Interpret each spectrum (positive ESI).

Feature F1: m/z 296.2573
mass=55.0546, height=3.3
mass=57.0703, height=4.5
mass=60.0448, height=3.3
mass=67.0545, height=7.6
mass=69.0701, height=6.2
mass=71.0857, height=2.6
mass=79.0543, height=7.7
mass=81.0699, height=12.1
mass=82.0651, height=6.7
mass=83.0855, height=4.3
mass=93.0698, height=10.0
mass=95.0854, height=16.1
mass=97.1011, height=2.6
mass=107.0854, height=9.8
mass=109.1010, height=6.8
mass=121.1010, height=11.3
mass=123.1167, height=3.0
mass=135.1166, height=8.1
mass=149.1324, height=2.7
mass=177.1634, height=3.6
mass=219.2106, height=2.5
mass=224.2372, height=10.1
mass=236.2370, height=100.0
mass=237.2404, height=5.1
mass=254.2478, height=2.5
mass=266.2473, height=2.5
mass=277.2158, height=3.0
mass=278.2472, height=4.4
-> Precursor loses C2H4O2 to 236.2370. Assigned ions: 236.2370 C16H30N+, 224.2372 C15H30N+, 107.0854 C8H11+, 95.0854 C7H11+, 93.0698 C7H9+, 81.0699 C6H9+. Probably Cer 18:1;O2, C18H35NO3, as [M+H-H2O]+. (p = 0.84). Elutes at 6.0 min.

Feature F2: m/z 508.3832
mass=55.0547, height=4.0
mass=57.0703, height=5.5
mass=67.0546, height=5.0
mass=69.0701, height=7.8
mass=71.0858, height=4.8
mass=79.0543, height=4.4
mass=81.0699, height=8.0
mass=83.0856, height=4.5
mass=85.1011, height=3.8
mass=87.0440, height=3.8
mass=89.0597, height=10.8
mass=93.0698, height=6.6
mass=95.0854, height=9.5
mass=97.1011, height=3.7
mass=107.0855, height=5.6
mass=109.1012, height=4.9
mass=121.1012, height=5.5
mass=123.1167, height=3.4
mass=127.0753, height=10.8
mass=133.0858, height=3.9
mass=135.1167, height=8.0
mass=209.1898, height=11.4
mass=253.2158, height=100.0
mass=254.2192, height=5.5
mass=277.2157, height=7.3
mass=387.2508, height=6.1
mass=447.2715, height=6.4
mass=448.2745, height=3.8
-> Tentative composition C26H54NO8+. This ion alone may not settle the call. (p = 0.50). Elutes at 7.1 min.

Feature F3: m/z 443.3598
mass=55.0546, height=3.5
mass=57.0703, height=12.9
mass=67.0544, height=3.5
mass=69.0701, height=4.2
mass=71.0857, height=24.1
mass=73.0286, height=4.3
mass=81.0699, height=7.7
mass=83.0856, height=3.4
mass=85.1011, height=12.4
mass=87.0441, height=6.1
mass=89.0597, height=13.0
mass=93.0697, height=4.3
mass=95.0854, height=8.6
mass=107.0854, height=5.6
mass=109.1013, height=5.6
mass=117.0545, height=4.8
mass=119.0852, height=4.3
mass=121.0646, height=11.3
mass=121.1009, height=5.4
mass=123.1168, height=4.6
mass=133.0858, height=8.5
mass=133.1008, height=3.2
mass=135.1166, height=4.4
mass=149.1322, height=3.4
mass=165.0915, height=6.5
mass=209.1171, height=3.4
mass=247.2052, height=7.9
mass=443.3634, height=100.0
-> Fragments with one fitting formula: 89.0597 C4H9O2+, 71.0857 C5H11+, 57.0703 C4H9+. Commonly read as 89.0597 (polyethylene glycol unit), though other structures fit. Formula: undetermined. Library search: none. Elutes at 7.3 min.

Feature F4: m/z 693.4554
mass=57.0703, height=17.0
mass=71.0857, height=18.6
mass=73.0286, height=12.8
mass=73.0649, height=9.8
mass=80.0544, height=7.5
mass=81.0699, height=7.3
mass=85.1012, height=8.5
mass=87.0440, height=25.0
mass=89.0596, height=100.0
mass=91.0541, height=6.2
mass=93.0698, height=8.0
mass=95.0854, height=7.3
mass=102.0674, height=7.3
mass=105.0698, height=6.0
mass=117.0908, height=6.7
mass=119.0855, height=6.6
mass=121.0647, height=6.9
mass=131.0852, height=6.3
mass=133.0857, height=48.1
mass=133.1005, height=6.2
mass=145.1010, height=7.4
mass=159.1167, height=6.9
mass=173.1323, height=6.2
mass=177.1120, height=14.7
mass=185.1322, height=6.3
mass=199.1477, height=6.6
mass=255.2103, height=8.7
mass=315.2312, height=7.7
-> Formula candidates: C39H65O10+ (score 0.55, explains 96%). The first would be C39H64O10 as [M+H]+. If C39H65O10+: assigned ions: 87.0440 C4H7O2+, 71.0857 C5H11+, 57.0703 C4H9+. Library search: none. Elutes at 6.3 min.

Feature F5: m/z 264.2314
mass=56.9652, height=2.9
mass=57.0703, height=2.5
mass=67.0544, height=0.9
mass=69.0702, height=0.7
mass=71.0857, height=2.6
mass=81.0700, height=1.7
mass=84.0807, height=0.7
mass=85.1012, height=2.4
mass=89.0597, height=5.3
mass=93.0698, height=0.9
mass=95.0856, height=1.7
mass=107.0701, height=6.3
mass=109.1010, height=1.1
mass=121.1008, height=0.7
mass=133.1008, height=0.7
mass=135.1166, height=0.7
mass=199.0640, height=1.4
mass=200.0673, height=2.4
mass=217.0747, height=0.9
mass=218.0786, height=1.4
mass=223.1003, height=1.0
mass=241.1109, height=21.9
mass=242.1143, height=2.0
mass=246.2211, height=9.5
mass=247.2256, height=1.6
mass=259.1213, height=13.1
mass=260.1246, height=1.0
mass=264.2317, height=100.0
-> Precursor loses H2O to 246.2211. Assigned ions: 246.2211 C17H28N+, 71.0857 C5H11+. Tentative composition C17H30NO+. Elutes at 6.2 min.

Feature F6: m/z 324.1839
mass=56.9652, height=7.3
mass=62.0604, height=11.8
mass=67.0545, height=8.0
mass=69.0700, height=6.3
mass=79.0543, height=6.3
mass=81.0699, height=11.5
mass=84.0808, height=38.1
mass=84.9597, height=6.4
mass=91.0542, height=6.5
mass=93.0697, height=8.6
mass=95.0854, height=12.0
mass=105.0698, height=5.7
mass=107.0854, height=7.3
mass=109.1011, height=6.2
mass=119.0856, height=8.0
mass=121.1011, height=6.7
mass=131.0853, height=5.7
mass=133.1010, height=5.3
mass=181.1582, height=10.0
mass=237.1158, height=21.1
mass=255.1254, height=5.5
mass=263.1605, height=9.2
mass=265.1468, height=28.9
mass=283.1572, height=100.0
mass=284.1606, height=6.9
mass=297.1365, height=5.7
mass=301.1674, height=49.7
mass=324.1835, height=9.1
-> Fragments with one fitting formula: 95.0854 C7H11+, 84.0808 C5H10N+, 62.0604 C2H8NO+. Commonly read as 84.0808 (lysine or pipecolate immonium), though other structures fit. Formula: undetermined. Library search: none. Elutes at 5.7 min.

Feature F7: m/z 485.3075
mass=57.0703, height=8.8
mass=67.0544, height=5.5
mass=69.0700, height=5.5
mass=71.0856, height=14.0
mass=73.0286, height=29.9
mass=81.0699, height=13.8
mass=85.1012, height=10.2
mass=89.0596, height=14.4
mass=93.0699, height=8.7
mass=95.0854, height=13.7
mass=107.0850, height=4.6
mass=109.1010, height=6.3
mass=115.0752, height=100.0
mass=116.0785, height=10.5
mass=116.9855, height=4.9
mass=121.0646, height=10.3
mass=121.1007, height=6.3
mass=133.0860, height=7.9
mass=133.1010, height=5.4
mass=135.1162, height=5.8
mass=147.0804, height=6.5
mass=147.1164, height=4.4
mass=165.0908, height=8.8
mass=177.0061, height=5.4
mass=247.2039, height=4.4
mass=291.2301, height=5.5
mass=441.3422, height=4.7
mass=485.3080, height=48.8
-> Likely formula C24H46O8 ([M+Na]+, ion C24H46NaO8+). This scan alone may not settle the call. (p = 0.80). Elutes at 7.5 min.
Structure candidates for C24H46O8 [M+Na]+, most likely first: CCCCCCCCCCCCCC(=O)OCCOCCOCCOCCOCC(=O)O (in silico), p=0.15; something else, p=0.85

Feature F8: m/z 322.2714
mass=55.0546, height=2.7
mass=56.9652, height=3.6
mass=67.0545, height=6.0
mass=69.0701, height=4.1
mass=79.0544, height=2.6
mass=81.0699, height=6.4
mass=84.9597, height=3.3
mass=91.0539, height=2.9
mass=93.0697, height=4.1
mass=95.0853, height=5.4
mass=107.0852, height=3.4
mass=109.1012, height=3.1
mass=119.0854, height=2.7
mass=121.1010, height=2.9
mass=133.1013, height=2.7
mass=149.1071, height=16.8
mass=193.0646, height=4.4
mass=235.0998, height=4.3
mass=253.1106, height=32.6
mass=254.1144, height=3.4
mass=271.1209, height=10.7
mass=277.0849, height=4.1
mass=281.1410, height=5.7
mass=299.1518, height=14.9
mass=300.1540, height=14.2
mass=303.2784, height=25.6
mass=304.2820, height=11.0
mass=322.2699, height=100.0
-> Composition C18H37NNaO2+; not identified further. This ion alone may not settle the call. Much of the strong signal is not assigned to this ion. Elutes at 6.0 min.

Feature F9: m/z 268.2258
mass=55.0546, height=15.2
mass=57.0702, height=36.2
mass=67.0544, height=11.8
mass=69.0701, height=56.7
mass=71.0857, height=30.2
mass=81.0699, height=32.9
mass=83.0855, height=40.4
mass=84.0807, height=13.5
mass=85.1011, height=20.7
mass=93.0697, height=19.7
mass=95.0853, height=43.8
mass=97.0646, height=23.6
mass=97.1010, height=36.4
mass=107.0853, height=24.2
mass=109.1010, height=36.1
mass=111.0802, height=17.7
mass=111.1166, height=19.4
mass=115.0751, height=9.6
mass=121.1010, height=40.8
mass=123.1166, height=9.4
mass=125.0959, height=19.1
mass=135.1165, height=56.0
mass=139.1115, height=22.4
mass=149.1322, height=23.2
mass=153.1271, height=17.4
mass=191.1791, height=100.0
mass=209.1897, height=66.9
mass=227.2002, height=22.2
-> Tentative composition C16H30NO2+. This ion alone may not settle the call. (p = 0.90). Elutes at 5.6 min.

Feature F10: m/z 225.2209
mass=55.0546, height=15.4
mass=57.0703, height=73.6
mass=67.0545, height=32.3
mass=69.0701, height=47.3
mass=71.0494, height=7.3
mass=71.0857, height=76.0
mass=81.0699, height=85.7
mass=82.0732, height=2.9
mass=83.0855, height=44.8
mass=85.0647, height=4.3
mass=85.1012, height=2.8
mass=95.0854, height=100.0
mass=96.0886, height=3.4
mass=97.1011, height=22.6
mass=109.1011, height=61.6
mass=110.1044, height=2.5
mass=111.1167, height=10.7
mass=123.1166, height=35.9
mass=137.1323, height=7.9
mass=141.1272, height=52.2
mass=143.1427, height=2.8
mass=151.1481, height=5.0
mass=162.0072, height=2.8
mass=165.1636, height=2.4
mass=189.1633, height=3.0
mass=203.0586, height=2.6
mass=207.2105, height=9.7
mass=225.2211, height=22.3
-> Composition C15H29O+; not identified further. Class: Fatty Acyls. (p = 1.00). Elutes at 6.2 min.
Structure candidates for C15H30O2 [M+H-H2O]+, most likely first: Pentadecanoic acid, CCCCCCCCCCCCCCC(=O)O, p=0.30; 2-hydroxypentadecan-4-one, CCCCCCCCCCCC(=O)CC(C)O, p=0.17; 1-hydroxypentadecan-3-one, CCCCCCCCCCCCC(=O)CCO, p=0.06; 1-hydroxypentadecan-4-one, CCCCCCCCCCCC(=O)CCCO, p=0.05; something else, p=0.42

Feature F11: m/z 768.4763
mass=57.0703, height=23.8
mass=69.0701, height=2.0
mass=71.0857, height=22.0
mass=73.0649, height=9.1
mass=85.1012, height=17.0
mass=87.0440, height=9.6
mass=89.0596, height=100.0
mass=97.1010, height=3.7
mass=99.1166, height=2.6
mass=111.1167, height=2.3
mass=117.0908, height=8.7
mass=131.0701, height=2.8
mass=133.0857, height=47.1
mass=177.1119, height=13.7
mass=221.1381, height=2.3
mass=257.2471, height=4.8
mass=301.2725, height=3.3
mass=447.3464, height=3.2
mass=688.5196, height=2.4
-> Main product ions: 89.0596 C4H9O2+, 71.0857 C5H11+, 57.0703 C4H9+. Tentative composition C34H74NO15S+. (p = 0.58). Elutes at 6.1 min.
Structure candidates for C34H70O15S [M+NH4]+, most likely first: CCCCCCCCCCCCOCCOCCOCCOCCOCCOCCOCCOCCOCCOCCOCCOS(=O)(=O)O, p=0.49; something else, p=0.51

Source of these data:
Species: Homo sapiens
MS platform: Q Exactive
Study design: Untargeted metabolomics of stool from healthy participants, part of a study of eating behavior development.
Sample: extract: ethanol-water (9:1); material: stool; clinical group: healthy; method: C18 RP-UHPLC, Q Exactive, positive mode
Dataset: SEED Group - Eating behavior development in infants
